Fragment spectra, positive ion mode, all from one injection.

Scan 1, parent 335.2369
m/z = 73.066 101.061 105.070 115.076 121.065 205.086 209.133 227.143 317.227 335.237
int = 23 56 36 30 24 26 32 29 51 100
assignment = [C4H9O+] - [C8H9+] - [C8H9O+] - [C16H17+] [C16H19O+] [C24H29+] [C24H31O+ precursor]
Interpretation: Ion formula probably C24H31O+. May be an in-source fragment. Estimated probability 0.76. tR 385 s.

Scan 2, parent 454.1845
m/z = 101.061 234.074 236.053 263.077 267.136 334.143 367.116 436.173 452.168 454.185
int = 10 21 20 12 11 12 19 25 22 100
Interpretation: Low-mass fragments fit 101.061 C5H9O2+. Ranked ion formulas (unconfirmed): C23H29NNaO7+ (score 0.50, explains 91%). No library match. tR 386 s.

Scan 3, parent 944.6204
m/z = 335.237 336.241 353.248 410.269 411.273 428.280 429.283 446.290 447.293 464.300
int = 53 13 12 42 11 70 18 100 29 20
assignment = - - [C24H33O2+] - - [C26H38NO4+] - [C26H40NO5+] - -
Interpretation: Tentatively 7-oxo-glycodeoxycholate, CC(CCC(=O)NCC(=O)O)C1CCC2C3C(=O)CC4CC(O)CCC4(C)C3CC(O)C12C (C26H41NO6, [2M+NH4]+). Class: Steroids and steroid derivatives. Another ion of the same compound would help confirm this. Estimated probability 0.56. tR 386 s.

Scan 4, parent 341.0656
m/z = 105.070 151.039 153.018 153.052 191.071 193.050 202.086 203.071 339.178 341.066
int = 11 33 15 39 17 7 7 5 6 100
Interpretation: Likely metal adduct ion. Estimated probability 0.50. tR 386 s.

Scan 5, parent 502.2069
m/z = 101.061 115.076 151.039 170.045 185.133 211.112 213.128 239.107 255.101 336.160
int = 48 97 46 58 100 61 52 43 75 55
assignment = [C5H9O2+] [C6H11O2+] [C8H7O3+] [C7H8NO4+] [C14H17+] [C15H15O+] [C15H17O+] [C16H15O2+] - [C21H22NO3+]
Interpretation: C26H32NO9+; most likely C26H31NO9 as [M+H]+. No structure assigned. A better scan would help confirm this. Estimated probability 0.70. tR 386 s.

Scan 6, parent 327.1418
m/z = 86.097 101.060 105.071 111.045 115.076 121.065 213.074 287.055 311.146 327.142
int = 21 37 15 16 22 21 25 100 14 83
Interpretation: Low-mass fragments fit 121.065 C8H9O+, 115.076 C6H11O2+, 111.045 C6H7O2+, 105.071 C8H9+, 101.060 C5H9O2+, 86.097 C5H12N+. Possible markers: 86.097 (leucine or isoleucine immonium). No formula scored well. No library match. tR 387 s.

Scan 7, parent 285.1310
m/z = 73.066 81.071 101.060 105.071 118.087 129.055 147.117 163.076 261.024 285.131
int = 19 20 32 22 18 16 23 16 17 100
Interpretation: Low-mass fragments fit 147.117 C11H15+, 129.055 C6H9O3+, 118.087 C5H12NO2+, 105.071 C8H9+, 101.060 C5H9O2+, 81.071 C6H9+, 73.066 C4H9O+. No formula scored well. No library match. tR 387 s.

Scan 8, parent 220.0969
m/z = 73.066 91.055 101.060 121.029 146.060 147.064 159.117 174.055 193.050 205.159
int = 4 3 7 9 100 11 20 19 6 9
assignment = [C4H9O+] - [C5H9O2+] [C7H5O2+] [C9H8NO+] - - [C10H8NO2+] - -
Interpretation: Ion formula probably C12H14NO3+. Estimated probability 0.75. tR 387 s.

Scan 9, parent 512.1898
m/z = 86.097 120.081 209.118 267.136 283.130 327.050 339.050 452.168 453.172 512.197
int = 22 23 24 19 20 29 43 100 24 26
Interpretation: Low-mass fragments fit 120.081 C8H10N+, 86.097 C5H12N+. Possible markers: 120.081 (phenylalanine immonium), 86.097 (leucine or isoleucine immonium). Ranked ion formulas (unconfirmed): C25H31NNaO9+ (score 0.13, explains 86%). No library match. tR 388 s.

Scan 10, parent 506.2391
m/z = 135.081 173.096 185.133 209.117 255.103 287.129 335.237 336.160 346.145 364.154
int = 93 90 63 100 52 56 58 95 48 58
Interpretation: Low-mass fragments fit 135.081 C9H11O+. No formula scored well. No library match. tR 388 s.

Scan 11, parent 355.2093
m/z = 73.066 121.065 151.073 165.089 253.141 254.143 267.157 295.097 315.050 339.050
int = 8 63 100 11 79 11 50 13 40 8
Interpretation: Low-mass fragments fit 121.065 C8H9O+, 73.066 C4H9O+. No formula scored well. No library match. tR 388 s.

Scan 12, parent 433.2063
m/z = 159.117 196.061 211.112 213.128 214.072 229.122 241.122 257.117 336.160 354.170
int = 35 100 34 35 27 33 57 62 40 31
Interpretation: Likely calcium adduct ion: CaC14H37N2O10+. Estimated probability 0.54. tR 389 s.

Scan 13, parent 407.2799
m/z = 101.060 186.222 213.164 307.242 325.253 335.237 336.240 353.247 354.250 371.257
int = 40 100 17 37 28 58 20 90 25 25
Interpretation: Ion formula C24H39O5+; adduct and structure open. tR 389 s.

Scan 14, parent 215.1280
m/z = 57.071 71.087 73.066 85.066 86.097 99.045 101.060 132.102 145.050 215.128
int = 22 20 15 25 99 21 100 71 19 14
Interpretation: Low-mass fragments fit 101.060 C5H9O2+, 99.045 C5H7O2+, 86.097 C5H12N+, 85.066 C5H9O+, 73.066 C4H9O+, 71.087 C5H11+. Possible markers: 86.097 (leucine or isoleucine immonium). No formula scored well. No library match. tR 389 s.

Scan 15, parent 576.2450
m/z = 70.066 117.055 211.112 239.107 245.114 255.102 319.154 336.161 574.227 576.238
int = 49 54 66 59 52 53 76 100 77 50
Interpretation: Low-mass fragments fit 117.055 C5H9O3+, 70.066 C4H8N+. Possible markers: 70.066 (proline immonium). No formula scored well. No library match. tR 389 s.

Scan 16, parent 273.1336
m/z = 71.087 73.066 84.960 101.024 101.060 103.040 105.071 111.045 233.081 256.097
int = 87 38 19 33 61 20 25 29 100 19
assignment = [C5H11+] [C4H9O+] - [C4H5O3+] [C5H9O2+] [C4H7O3+] [C8H9+] [C6H7O2+] - -
Interpretation: Ion formula C13H21O6+; adduct and structure open. A better scan would help confirm this. Estimated probability 0.95. tR 390 s.

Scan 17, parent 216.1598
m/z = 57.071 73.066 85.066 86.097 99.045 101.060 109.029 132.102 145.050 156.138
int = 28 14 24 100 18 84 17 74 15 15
assignment = [C4H9+] [C4H9O+] [C5H9O+] [C5H12N+] [C5H7O2+] [C5H9O2+] [C6H5O2+] [C6H14NO2+] - [C9H18NO+]
Interpretation: C11H22NO3+; most likely C11H21NO3 as [M+H]+. No structure assigned. A better scan would help confirm this. Estimated probability 0.79. tR 390 s.

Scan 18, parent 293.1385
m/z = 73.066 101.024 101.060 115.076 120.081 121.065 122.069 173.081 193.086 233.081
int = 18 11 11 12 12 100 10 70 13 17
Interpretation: Ranked ion formulas (unconfirmed): C16H21O5+ (score 0.72, explains 81%). Top candidate: [M+H]+ of C16H20O5. If C16H21O5+: peaks explained: 233.081 C13H13O4+, 193.086 C11H13O3+, 173.081 C8H13O4+, 121.065 C8H9O+, 115.076 C6H11O2+, 101.060 C5H9O2+, 101.024 C4H5O3+, 73.066 C4H9O+. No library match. tR 390 s.

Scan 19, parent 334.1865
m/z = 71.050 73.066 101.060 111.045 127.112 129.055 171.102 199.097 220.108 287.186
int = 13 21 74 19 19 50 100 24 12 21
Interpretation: Ranked ion formulas (unconfirmed): C15H28NO7+ (score 0.67, explains 86%). If C15H28NO7+: assigned ions: 199.097 C10H15O4+, 171.102 C9H15O3+, 129.055 C6H9O3+, 127.112 C8H15O+, 111.045 C6H7O2+, 101.060 C5H9O2+, 73.066 C4H9O+, 71.050 C4H7O+. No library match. tR 390 s.

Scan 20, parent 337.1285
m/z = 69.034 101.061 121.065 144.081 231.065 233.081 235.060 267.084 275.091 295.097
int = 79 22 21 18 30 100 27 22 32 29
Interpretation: Low-mass fragments fit 144.081 C10H10N+, 121.065 C8H9O+, 101.061 C5H9O2+, 69.034 C4H5O+. No formula scored well. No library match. tR 390 s.

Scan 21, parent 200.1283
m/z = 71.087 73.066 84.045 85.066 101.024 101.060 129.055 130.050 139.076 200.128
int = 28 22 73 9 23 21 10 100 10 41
assignment = [C5H11+] [C4H9O+] [C4H6NO+] [C5H9O+] [C4H5O3+] [C5H9O2+] [C6H9O3+] [C5H8NO3+] [C8H11O2+] [C10H18NO3+ precursor]
Interpretation: Ion formula probably C10H18NO3+. This spectrum alone may not be enough to confirm it. Estimated probability 0.62. tR 391 s.

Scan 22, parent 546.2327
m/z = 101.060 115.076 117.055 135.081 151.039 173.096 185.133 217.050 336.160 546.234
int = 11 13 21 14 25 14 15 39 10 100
assignment = [C5H9O2+] [C6H11O2+] [C5H9O3+] [C9H11O+] [C8H7O3+] [C12H13O+] [C14H17+] [C12H9O4+] [C21H22NO3+] [C28H36NO10+ precursor]
Interpretation: Ion formula probably C28H36NO10+. Estimated probability 0.65. tR 391 s.

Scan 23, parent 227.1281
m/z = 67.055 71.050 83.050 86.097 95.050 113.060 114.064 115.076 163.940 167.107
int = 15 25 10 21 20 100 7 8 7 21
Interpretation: Precursor loses C2H4O2 to 167.107. Low-mass fragments fit 115.076 C6H11O2+, 113.060 C6H9O2+, 95.050 C6H7O+, 86.097 C5H12N+, 83.050 C5H7O+, 71.050 C4H7O+, 67.055 C5H7+. Possible markers: 86.097 (leucine or isoleucine immonium). No formula scored well. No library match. tR 391 s.

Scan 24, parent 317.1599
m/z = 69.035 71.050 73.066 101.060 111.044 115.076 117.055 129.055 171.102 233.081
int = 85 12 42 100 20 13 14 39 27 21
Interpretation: Precursor loses C6H10O4 to 171.102. Low-mass fragments fit 129.055 C6H9O3+, 117.055 C5H9O3+, 115.076 C6H11O2+, 111.044 C6H7O2+, 101.060 C5H9O2+, 73.066 C4H9O+, 71.050 C4H7O+. No formula scored well. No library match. tR 391 s.

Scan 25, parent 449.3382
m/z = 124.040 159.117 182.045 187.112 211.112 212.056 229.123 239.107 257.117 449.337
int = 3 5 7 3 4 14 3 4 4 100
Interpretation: Low-mass fragments fit 159.117 C12H15+, 124.040 C6H6NO2+. No formula scored well. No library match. tR 392 s.

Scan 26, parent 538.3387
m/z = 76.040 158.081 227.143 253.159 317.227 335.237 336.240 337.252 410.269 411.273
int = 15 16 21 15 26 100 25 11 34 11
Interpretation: C29H48NO8+; most likely C29H47NO8 as [M+H]+. No structure assigned. Much of the strong signal is not assigned to this ion. tR 393 s.

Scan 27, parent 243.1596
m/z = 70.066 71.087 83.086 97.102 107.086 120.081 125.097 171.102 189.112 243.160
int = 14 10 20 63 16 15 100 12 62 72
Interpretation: Precursor loses C6H10O4 to 97.102. Low-mass fragments fit 125.097 C8H13O+, 120.081 C8H10N+, 107.086 C8H11+, 97.102 C7H13+, 83.086 C6H11+, 71.087 C5H11+, 70.066 C4H8N+. Possible markers: 120.081 (phenylalanine immonium). No formula scored well. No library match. tR 393 s.

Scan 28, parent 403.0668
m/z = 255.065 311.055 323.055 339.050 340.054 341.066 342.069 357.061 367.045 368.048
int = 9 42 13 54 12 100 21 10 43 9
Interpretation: Ranked ion formulas (unconfirmed): C19H14F2N2O4P+ (score 0.41, explains 87%). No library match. tR 393 s.

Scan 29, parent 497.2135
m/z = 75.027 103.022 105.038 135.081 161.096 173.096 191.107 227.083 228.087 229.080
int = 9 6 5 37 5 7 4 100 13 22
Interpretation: Low-mass fragments fit 135.081 C9H11O+. Ranked ion formulas (unconfirmed): C24H37N2O5S2+ (score 0.31, explains 96%). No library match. tR 393 s.

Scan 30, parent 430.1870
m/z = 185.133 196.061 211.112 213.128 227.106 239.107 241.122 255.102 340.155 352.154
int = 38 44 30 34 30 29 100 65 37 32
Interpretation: Likely calcium adduct ion: CaC17H32N3O7+. Estimated probability 0.63. tR 393 s.

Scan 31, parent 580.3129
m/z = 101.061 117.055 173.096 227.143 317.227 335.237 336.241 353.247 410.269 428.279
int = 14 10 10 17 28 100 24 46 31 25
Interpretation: Low-mass fragments fit 117.055 C5H9O3+, 101.061 C5H9O2+. No formula scored well. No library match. tR 393 s.

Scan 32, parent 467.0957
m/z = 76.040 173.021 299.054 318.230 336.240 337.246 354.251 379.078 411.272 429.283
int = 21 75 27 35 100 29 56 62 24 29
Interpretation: No formula scored well. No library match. tR 394 s.

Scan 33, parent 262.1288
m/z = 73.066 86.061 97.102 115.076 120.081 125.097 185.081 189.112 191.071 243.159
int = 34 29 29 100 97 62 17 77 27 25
assignment = [C4H9O+] - [C7H13+] [C6H11O2+] - [C8H13O+] [C9H13O4+] [C9H17O4+] [C11H11O3+] -
Interpretation: Ion formula probably C11H20NO6+. A better scan would help confirm this. Estimated probability 0.70. tR 394 s.

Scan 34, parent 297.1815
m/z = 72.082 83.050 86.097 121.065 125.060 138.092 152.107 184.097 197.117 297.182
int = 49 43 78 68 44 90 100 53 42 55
assignment = [C4H10N+] [C5H7O+] [C5H12N+] [C8H9O+] [C7H9O2+] [C8H12NO+] [C9H14NO+] [C9H14NO3+] [C11H17O3+] [C15H25N2O4+ precursor]
Interpretation: Ion formula probably C15H25N2O4+. Estimated probability 0.65. tR 395 s.

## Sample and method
Source: Fusarium fujikuroi
Mass spectrometer: Q Exactive
Medium: low-nitrogen ICI medium (6 mM NH4NO3)
Treatment: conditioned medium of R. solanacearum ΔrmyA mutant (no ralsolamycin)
Material: culture extract
Data set: Fusarium
MassIVE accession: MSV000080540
